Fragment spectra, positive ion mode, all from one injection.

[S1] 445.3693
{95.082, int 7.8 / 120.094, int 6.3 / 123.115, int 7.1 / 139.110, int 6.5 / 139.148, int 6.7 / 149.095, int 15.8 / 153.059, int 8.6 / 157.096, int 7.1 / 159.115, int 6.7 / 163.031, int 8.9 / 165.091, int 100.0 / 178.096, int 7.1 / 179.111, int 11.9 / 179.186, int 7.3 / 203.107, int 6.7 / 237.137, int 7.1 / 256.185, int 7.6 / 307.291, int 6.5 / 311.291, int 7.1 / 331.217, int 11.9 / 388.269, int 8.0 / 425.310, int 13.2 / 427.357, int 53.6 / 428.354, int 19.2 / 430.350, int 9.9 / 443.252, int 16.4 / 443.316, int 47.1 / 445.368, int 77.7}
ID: Best ion formula, uncertain: C29H49O3+. tR 619 s.
Peak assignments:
123.115 = C9H15+
139.110 = C9H15O+
139.148 = C10H19+
149.095 = C10H13O+
165.091 = C10H13O2+
203.107 = C13H15O2+
427.357 = C29H47O2+
445.368 = C29H49O3+ precursor

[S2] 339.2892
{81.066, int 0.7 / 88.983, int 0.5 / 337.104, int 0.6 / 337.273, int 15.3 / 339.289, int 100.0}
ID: Best ion formula, uncertain: C21H39O3+. tR 619 s.

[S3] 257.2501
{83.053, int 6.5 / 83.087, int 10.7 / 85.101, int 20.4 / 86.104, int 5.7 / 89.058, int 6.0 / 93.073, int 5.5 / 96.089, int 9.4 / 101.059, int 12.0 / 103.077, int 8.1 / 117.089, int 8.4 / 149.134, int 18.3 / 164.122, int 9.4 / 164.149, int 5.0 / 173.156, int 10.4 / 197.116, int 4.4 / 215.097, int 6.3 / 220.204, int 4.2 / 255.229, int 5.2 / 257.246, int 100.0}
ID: Ion formula C16H33O2+; adduct and structure open. A better scan would help confirm this. tR 620 s.

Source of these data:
Source: Mus musculus
Instrument: maXis
Preparation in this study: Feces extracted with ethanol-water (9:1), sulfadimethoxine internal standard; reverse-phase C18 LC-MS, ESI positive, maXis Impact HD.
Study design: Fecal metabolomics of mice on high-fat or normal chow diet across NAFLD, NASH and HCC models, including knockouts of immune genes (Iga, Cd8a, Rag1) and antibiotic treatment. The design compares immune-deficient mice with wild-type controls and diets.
This injection: health: NASH, obese, no b or t cells; treatment: high-fat diet; strain: C57Bl/6; antibiotics: none; time: 6 months; method: reverse phase C18, ESI positive, maXis Impact HD; extract: ethanol-water (9:1); material: feces
Study: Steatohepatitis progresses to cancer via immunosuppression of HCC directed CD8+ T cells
